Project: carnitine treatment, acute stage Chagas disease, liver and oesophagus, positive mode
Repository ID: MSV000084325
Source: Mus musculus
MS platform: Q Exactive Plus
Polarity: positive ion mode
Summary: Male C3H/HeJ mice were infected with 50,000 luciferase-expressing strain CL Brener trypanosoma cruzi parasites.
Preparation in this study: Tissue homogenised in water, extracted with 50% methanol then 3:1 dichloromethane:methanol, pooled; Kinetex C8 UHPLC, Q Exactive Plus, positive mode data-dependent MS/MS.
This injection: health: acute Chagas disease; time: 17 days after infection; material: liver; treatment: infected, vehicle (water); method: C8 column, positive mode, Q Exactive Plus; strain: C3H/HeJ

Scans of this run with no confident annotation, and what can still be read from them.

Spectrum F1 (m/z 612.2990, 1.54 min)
70.0657 100 C4H8N+
84.0447 9 C4H6NO+
112.0506 9 C4H6N3O+
127.0868 16 C6H11N2O+
155.0813 20 C7H11N2O2+
231.0433 13
260.1240 10 C10H18N3O5+
355.0732 12 C7H13N7O10+•
448.9709 9
612.2974 27 precursor
Result: Best ion formula, uncertain: C26H42N7O10+. Likely class: Polypeptides.

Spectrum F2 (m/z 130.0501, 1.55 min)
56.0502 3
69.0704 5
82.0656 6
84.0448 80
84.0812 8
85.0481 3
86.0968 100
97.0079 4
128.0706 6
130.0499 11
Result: Composition C5H8NO3+; not identified further. Some main peaks are unassigned, so the spectrum may be mixed.

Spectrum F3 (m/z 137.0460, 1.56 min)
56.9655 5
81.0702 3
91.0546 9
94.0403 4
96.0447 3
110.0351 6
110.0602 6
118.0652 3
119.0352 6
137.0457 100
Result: Best ion formula, uncertain: C5H5N4O+. Possibly formed in the source.

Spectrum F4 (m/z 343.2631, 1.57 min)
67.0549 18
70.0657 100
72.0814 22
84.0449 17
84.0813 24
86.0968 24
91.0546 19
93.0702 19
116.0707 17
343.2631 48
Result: Small ions: 116.0707 C5H10NO2+, 93.0702 C7H9+, 91.0546 C7H7+, 86.0968 C5H12N+, 84.0813 C5H10N+, 84.0449 C4H6NO+, 72.0814 C4H10N+, 70.0657 C4H8N+, 67.0549 C5H7+. Formula: undetermined. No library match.

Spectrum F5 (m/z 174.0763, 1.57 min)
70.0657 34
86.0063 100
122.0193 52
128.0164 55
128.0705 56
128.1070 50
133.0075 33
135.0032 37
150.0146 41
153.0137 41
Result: Composition C7H12NO4+; not identified further. This scan alone may not settle the call. Some main peaks are unassigned, so the spectrum may be mixed.

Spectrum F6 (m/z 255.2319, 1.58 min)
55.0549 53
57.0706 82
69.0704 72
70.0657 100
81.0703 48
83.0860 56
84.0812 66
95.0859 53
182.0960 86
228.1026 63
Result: Small ions: 95.0859 C7H11+, 83.0860 C6H11+, 81.0703 C6H9+, 69.0704 C5H9+, 57.0706 C4H9+, 55.0549 C4H7+. Formula: undetermined. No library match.

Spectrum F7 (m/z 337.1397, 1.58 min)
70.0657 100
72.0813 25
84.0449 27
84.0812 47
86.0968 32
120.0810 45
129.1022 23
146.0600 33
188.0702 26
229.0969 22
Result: Small ions: 120.0810 C8H10N+, 86.0968 C5H12N+, 84.0812 C5H10N+, 84.0449 C4H6NO+, 72.0813 C4H10N+, 70.0657 C4H8N+. Ranked ion formulas (unconfirmed): C16H21N2O6+ 0.48. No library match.

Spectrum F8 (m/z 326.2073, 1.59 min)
70.0657 100 C4H8N+
72.0813 13 C4H10N+
84.0812 17 C5H10N+
85.0288 16 C4H5O2+
86.0969 21 C5H12N+
116.0707 12 C5H10NO2+
183.1490 10 C10H19N2O+
211.1439 16 C11H19N2O2+
213.1231 33 C10H17N2O3+
267.0833 14
Result: [M+H]+ of C16H27N3O4; a weak lead is Ile-Pro-Pro, CCC(C)C(N)C(=O)N1CCCC1C(=O)N1CCCC1C(=O)O or something close to it. Likely class: Polypeptides.
Ranked candidates for C16H27N3O4 [M+H]+: Ile-Pro-Pro, CCC(C)C(N)C(=O)N1CCCC1C(=O)N1CCCC1C(=O)O, p=0.53; Leu-Pro-Pro, CC(C)CC(N)C(=O)N1CCCC1C(=O)N1CCCC1C(=O)O, p=0.13; not listed, p=0.34

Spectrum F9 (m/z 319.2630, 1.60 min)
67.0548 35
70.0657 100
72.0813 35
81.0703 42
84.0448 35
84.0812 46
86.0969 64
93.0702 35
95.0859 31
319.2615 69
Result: Small ions: 95.0859 C7H11+, 93.0702 C7H9+, 86.0969 C5H12N+, 84.0812 C5H10N+, 84.0448 C4H6NO+, 81.0703 C6H9+, 72.0813 C4H10N+, 70.0657 C4H8N+, 67.0548 C5H7+. Formula: undetermined. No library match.

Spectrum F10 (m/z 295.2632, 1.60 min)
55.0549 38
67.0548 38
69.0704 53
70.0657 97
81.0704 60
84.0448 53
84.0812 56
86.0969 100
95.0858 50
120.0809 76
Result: Small ions: 95.0858 C7H11+, 86.0969 C5H12N+, 84.0812 C5H10N+, 84.0448 C4H6NO+, 81.0704 C6H9+, 70.0657 C4H8N+, 69.0704 C5H9+, 67.0548 C5H7+, 55.0549 C4H7+. Formula: undetermined. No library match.

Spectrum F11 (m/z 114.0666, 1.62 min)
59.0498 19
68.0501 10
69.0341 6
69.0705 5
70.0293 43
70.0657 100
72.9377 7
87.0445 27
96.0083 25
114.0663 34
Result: Best ion formula, uncertain: C4H8N3O+.

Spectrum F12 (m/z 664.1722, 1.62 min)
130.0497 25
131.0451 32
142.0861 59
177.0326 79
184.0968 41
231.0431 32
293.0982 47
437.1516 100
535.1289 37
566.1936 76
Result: Neutral losses: C5H7NO3 to 535.1289. Small ions: 130.0497 C5H8NO3+. Formula: undetermined. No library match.

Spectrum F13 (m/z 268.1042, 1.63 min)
57.0706 10 C4H9+
70.0657 24 C4H8N+
72.0813 12 C4H10N+
81.0703 13 C6H9+
84.0813 13 C5H10N+
86.0969 12
95.0859 12 C7H11+
120.0809 13 C8H10N+
136.0617 100 C5H6N5+
137.0458 10 C5H5N4O+
Result: [M+H]+ of C10H13N5O4; a weak lead is Adenosine, Nc1ncnc2c1ncn2C1OC(CO)C(O)C1O or something close to it.
Ranked candidates for C10H13N5O4 [M+H]+: Adenosine, Nc1ncnc2c1ncn2C1OC(CO)C(O)C1O, p=0.28; 2-(hydroxymethyl)-5-(2-imino-1H-purin-9-yl)oxolane-3,4-diol, N=c1nc2c(c[nH]1)ncn2C1OC(CO)C(O)C1O, p=0.08; not listed, p=0.64

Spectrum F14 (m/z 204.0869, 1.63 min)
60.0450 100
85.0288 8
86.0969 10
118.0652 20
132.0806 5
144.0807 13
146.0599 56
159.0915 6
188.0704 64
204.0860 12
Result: Composition C8H14NO5+; not identified further. This scan alone may not settle the call. Some main peaks are unassigned, so the spectrum may be mixed.

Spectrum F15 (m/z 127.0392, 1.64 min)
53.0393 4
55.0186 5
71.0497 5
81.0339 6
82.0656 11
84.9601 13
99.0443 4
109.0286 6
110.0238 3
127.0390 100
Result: Composition C6H7O3+; not identified further.

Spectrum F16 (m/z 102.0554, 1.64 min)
56.0502 13 C3H6N+ (loss of CH2O2)
56.9655 41
57.0342 16 C3H5O+ (loss of CH3NO)
58.0658 17 C3H8N+ (loss of CO2)
60.0450 20 C2H6NO+ (loss of C2H2O)
79.0183 24
85.0288 100 C4H5O2+ (loss of NH3)
88.0235 13
100.0760 12
102.0552 30 precursor
Result: Ion C4H8NO2+, likely [M+H]+ of C4H7NO2; structure open.
Ranked candidates for C4H7NO2 [M+H]+: Acetoacetamide, CC(=O)CC(N)=O, p=0.24; not listed, p=0.76

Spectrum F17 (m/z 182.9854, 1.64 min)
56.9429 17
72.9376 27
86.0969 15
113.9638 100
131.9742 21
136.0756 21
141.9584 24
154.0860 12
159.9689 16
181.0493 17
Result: Likely iron adduct ion: FeC5H7N2O2+.

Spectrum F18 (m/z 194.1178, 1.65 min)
58.0658 21 C3H8N+
70.0657 19 C4H8N+
107.0493 17 C7H7O+ (loss of C4H9NO)
107.9600 22
120.0808 25 C8H10N+ (loss of C3H6O2)
135.0440 81 C8H7O2+ (loss of C3H9N)
154.9415 39
172.9522 82
190.9634 20
194.1173 100 precursor
Result: Composition C11H16NO2+; not identified further. This scan alone may not settle the call.

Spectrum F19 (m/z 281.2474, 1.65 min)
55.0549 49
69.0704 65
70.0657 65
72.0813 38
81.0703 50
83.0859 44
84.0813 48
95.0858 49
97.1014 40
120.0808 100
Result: Small ions: 97.1014 C7H13+, 95.0858 C7H11+, 83.0859 C6H11+, 81.0703 C6H9+, 72.0813 C4H10N+, 70.0657 C4H8N+, 69.0704 C5H9+, 55.0549 C4H7+. Formula: undetermined. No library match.

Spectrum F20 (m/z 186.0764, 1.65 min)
84.0448 37 C4H6NO+
84.9601 55
85.0288 79 C4H5O2+
114.0551 75 C5H8NO2+ (loss of C3H4O2)
118.0652 53
126.0549 65 C6H8NO2+ (loss of C2H4O2)
140.0705 38 C7H10NO2+ (loss of CH2O2)
144.0806 22
146.0598 100
186.0759 33 precursor
Result: Composition C8H12NO4+; not identified further.

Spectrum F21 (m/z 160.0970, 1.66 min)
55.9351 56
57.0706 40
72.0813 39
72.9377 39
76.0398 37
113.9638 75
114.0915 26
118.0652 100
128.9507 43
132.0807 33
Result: Ion C7H14NO3+, likely [M+H]+ of C7H13NO3; structure open. Some main peaks are unassigned, so the spectrum may be mixed.

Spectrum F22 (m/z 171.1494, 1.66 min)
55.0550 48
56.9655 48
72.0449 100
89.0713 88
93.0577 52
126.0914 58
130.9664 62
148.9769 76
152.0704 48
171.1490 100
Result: Best ion formula, uncertain: C9H19N2O+.

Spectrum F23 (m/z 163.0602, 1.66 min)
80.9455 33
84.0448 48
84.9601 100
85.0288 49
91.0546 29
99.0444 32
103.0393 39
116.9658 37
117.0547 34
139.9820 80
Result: Neutral losses: CH2O2 to 117.0547, C2H4O2 to 103.0393, CH2O2 + H2O to 99.0444. Small ions: 117.0547 C5H9O3+, 103.0393 C4H7O3+, 99.0444 C5H7O2+, 85.0288 C4H5O2+, 84.0448 C4H6NO+. Formula: undetermined. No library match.

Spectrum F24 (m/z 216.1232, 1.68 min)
70.0657 68 C4H8N+
72.0813 50 C4H10N+
84.0813 30 C5H10N+
84.9601 21
116.0708 20 C5H10NO2+
126.0914 28 C7H12NO+ (loss of C3H6O3)
170.1174 22 C9H16NO2+ (loss of CH2O2)
194.9434 81
198.1125 43 C10H16NO3+ (loss of H2O)
216.1226 100 precursor
Result: Best ion formula, uncertain: C10H18NO4+.

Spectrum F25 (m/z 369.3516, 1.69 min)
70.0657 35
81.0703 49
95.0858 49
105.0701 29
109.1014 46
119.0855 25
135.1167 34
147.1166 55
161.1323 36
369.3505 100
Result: Small ions: 161.1323 C12H17+, 147.1166 C11H15+, 135.1167 C10H15+, 119.0855 C9H11+, 109.1014 C8H13+, 105.0701 C8H9+, 95.0858 C7H11+, 81.0703 C6H9+, 70.0657 C4H8N+. Formula: undetermined. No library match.

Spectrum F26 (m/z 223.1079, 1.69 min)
58.0658 14 C3H8N+
67.0548 11 C5H7+
91.0546 15 C7H7+
119.0492 13 C8H7O+
120.0808 100 C8H10N+
136.0755 10 C8H10NO+ (loss of C3H5NO2)
166.0861 39 C9H12NO2+ (loss of C2H3NO)
172.9522 21
176.9804 14
177.1019 16 C10H13N2O+ (loss of CH2O2)
Result: [M+H]+ of C11H14N2O3; a weak lead is Glycyl-phenylalanine, NCC(=O)NC(Cc1ccccc1)C(=O)O or something close to it. Likely class: Carboxylic acids and derivatives.
Ranked candidates for C11H14N2O3 [M+H]+: Glycyl-phenylalanine, NCC(=O)NC(Cc1ccccc1)C(=O)O, p=0.58; not listed, p=0.42

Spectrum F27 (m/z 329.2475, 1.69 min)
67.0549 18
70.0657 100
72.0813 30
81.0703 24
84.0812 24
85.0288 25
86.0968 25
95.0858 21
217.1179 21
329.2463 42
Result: Small ions: 95.0858 C7H11+, 86.0968 C5H12N+, 85.0288 C4H5O2+, 84.0812 C5H10N+, 81.0703 C6H9+, 72.0813 C4H10N+, 70.0657 C4H8N+, 67.0549 C5H7+. Formula: undetermined. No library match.

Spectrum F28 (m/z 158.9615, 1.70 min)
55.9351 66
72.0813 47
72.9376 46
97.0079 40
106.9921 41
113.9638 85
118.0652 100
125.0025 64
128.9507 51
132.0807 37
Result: Likely iron adduct ion: FeC3H5NO3+.

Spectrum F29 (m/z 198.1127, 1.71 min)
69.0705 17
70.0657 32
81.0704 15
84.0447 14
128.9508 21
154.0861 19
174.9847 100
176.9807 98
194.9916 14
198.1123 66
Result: Composition C10H16NO3+; not identified further.

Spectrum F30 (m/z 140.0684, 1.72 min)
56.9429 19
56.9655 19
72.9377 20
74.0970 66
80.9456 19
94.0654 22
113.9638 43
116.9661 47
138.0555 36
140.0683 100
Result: Likely inorganic or metal-containing ion. This scan alone may not settle the call.
